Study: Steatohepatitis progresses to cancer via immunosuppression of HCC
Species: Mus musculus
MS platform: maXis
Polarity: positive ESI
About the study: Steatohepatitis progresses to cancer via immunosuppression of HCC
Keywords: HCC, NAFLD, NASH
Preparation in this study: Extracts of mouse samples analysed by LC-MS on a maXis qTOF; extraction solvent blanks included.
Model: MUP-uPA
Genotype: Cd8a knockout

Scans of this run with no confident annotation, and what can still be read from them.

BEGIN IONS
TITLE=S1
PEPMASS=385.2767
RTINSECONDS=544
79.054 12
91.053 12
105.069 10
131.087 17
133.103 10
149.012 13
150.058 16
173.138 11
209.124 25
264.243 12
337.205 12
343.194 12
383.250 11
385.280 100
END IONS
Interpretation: Small ions: 133.103 C10H13+, 131.087 C10H11+.

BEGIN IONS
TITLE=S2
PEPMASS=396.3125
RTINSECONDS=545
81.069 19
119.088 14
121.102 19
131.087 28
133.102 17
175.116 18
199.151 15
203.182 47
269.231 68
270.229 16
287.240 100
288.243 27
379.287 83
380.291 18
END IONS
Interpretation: Likely the lipid MG 20:4 (C23H38O4, [M+NH4]+). Confidence 0.76.
Peak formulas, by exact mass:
379.287 C23H39O4+ loss of NH3
287.240 C20H31O+
203.182 C15H23+
133.102 C10H13+
131.087 C10H11+
121.102 C9H13+
81.069 C6H9+

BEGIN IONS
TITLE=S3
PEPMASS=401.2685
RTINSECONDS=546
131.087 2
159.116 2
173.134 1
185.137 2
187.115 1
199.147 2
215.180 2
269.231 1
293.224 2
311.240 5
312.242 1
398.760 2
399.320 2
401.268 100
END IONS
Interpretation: Best ion formula, uncertain: C25H37O4+. A better scan would help confirm this.

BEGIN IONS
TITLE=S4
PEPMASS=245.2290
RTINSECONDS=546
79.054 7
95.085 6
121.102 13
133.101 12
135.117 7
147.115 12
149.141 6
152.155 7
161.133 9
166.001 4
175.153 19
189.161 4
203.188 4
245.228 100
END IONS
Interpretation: Best ion formula, uncertain: C18H29+. A better scan would help confirm this.

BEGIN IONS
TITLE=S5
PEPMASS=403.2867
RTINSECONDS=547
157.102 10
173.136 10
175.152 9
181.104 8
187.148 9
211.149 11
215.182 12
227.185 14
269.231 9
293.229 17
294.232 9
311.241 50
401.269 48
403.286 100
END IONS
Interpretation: Best ion formula, uncertain: C25H39O4+.

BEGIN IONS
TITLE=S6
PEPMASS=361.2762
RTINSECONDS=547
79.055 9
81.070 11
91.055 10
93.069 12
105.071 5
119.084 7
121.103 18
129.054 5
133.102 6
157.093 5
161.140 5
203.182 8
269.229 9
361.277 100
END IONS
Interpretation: Likely formula C23H36O3 ([M+H]+, ion C23H37O3+). Confidence 0.72.
Ranked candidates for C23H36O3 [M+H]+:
22% O-Arachidonoyl Glycidol, CCCCCC=CCC=CCC=CCC=CCCCC(=O)OCC1CO1
78% other
Peak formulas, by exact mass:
361.277 precursor
269.229 C20H29+ loss of C3H8O3
203.182 C15H23+
133.102 C10H13+
105.071 C8H9+
93.069 C7H9+
91.055 C7H7+
81.070 C6H9+
79.055 C6H7+

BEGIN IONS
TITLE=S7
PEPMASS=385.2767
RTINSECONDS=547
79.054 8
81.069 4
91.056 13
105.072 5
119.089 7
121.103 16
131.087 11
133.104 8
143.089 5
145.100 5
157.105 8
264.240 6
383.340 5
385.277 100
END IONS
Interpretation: Best ion formula, uncertain: C25H37O3+.

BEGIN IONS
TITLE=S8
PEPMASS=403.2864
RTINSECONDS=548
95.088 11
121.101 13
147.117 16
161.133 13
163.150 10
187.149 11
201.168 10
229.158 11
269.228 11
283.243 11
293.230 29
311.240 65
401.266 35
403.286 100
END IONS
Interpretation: Best ion formula, uncertain: C25H39O4+. Confidence 0.83.
Ranked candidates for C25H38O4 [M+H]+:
10% CCC(=O)OC1CCC2C3CCC45CC6(O)CC(CC(C6)C4(C)C3CCC12C)O5
4% C=CC1(OC(C)=O)CCC2C3CCC4CC(OC(C)=O)CCC4(C)C3CCC21C
86% other
Peak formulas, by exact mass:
403.286 precursor
311.240 C22H31O+ loss of C3H8O3
293.230 C22H29+
283.243 C21H31+
269.228 C20H29+
229.158 C16H21O+
187.149 C14H19+
161.133 C12H17+
147.117 C11H15+
121.101 C9H13+

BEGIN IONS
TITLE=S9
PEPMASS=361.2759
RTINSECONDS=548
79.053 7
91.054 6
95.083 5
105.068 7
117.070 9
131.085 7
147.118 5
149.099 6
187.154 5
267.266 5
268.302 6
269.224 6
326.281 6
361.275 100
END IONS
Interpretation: Composition C23H37O3+; not identified further.

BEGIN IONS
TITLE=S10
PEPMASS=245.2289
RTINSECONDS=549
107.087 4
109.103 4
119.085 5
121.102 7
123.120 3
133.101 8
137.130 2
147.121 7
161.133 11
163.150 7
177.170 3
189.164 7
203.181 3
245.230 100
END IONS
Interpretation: Neutral losses: C3H6 to 203.181. Small ions: 163.150 C12H19+, 161.133 C12H17+, 121.102 C9H13+, 109.103 C8H13+, 107.087 C8H11+.

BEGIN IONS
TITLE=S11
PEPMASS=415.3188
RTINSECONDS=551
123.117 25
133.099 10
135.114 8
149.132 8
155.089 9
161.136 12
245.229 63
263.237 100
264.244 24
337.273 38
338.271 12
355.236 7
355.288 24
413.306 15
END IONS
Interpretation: Neutral losses: C6H6 to 337.273. Small ions: 123.117 C9H15+.

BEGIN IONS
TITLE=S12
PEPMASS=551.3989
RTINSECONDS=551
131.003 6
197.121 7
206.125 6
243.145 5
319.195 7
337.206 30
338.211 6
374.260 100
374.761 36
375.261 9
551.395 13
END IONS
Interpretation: Best ion formula, uncertain: C31H56N2O4P+. This ion alone may not settle the call. Confidence 0.84.

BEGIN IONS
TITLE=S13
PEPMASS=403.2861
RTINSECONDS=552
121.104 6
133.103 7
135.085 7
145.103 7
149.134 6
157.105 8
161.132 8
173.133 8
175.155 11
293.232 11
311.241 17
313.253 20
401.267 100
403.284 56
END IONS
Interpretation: Best ion formula, uncertain: C25H39O4+.

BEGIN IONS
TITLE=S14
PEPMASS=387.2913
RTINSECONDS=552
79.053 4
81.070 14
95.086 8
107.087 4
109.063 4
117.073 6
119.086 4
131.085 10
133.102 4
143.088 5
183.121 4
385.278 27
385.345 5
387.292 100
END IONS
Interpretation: Composition C25H39O3+; not identified further.

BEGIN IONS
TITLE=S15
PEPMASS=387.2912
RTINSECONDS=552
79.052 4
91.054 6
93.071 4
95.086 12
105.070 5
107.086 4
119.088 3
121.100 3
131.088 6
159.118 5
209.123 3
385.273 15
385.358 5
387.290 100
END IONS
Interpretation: Best ion formula, uncertain: C25H39O3+.

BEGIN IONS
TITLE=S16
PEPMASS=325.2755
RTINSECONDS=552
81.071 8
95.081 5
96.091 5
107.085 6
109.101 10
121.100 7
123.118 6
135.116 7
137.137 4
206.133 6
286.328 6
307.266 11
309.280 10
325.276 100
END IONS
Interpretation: Composition C20H37O3+; not identified further.

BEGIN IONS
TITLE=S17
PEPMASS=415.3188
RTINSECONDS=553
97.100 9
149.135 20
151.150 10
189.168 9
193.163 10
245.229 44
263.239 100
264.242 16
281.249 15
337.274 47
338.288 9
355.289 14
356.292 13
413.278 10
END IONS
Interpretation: Neutral losses: C6H6 to 337.274. Small ions: 151.150 C11H19+.

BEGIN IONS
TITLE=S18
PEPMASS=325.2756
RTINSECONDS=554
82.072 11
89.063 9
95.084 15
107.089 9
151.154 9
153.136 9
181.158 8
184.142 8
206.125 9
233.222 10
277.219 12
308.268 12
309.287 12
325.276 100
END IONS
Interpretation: Best ion formula, uncertain: C20H37O3+. A better scan would help confirm this.

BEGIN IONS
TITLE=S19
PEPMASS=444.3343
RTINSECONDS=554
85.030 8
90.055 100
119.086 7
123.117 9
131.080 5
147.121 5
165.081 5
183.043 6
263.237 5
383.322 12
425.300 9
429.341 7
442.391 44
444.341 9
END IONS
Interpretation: Best ion formula, uncertain: C24H46NO6+. A better scan would help confirm this. Confidence 0.74.
Peak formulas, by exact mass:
263.237 C18H31O+
123.117 C9H15+
119.086 C9H11+
90.055 C3H8NO2+
85.030 C4H5O2+

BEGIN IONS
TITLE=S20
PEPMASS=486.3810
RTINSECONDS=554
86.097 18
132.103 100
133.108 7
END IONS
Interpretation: Best ion formula, uncertain: C27H52NO6+. Confidence 0.82.
Peak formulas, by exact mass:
132.103 C6H14NO2+
86.097 C5H12N+

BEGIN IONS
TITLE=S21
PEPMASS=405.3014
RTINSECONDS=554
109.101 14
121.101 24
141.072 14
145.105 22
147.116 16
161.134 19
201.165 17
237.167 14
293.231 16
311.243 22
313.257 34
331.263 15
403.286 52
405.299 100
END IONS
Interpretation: Composition C25H41O4+; not identified further. A better scan would help confirm this.

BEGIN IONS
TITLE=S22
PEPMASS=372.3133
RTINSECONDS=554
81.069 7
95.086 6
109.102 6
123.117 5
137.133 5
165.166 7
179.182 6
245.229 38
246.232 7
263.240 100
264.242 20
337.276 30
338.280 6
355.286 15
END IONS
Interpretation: Likely formula C21H38O4 ([M+NH4]+, ion C21H42NO4+). Confidence 0.97.
Peak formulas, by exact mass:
355.286 C21H39O4+ loss of NH3
337.276 C21H37O3+ loss of H2O + NH3
263.240 C18H31O+
245.229 C18H29+
165.166 C12H21+
137.133 C10H17+
123.117 C9H15+
109.102 C8H13+
95.086 C7H11+
81.069 C6H9+

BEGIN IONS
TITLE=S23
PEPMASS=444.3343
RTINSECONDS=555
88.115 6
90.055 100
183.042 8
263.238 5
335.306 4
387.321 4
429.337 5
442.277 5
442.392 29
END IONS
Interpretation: Best ion formula, uncertain: C24H46NO6+. A better scan would help confirm this. Confidence 0.74.
Peak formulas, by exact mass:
263.238 C18H31O+
90.055 C3H8NO2+

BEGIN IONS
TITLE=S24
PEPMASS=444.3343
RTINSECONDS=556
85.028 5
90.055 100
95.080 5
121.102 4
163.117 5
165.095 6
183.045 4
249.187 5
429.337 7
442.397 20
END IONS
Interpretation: Best ion formula, uncertain: C24H46NO6+. Confidence 0.75.
Peak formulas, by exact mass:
121.102 C9H13+
90.055 C3H8NO2+
85.028 C4H5O2+

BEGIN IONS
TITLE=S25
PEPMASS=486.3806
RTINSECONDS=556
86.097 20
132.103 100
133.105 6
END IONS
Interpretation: Best ion formula, uncertain: C27H52NO6+. Confidence 0.63.
Peak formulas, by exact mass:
132.103 C6H14NO2+
86.097 C5H12N+

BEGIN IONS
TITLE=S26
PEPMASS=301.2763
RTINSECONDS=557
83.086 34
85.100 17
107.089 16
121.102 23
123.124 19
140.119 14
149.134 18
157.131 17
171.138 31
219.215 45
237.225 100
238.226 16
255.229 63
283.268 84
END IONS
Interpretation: Best ion formula, uncertain: C18H37O3+.

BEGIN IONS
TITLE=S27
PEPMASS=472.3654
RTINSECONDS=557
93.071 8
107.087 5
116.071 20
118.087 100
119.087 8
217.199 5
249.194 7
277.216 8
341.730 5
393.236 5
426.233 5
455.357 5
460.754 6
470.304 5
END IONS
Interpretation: Best ion formula, uncertain: C26H50NO6+. Confidence 0.83.
Peak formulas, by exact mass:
119.087 C9H11+
118.087 C5H12NO2+
116.071 C5H10NO2+
107.087 C8H11+
93.071 C7H9+

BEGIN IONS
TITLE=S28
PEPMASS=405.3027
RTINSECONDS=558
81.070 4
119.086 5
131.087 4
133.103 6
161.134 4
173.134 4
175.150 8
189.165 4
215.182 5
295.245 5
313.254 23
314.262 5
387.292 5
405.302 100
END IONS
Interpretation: Composition C25H41O4+; not identified further. Likely class: Glycerolipids. A better scan would help confirm this. Confidence 0.98.
Peak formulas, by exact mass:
405.302 precursor
387.292 C25H39O3+ loss of H2O
313.254 C22H33O+ loss of C3H8O3
295.245 C22H31+
215.182 C16H23+
189.165 C14H21+
175.150 C13H19+
173.134 C13H17+
161.134 C12H17+
133.103 C10H13+
131.087 C10H11+
119.086 C9H11+
81.070 C6H9+

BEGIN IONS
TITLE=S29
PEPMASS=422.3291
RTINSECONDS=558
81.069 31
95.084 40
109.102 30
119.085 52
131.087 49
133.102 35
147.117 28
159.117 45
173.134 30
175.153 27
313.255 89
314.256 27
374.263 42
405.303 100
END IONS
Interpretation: Likely formula C25H40O4 ([M+NH4]+, ion C25H44NO4+). Likely class: Glycerolipids. Confidence 0.93.
Peak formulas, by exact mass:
405.303 C25H41O4+ loss of NH3
313.255 C22H33O+
173.134 C13H17+
159.117 C12H15+
147.117 C11H15+
133.102 C10H13+
131.087 C10H11+
119.085 C9H11+
109.102 C8H13+
81.069 C6H9+
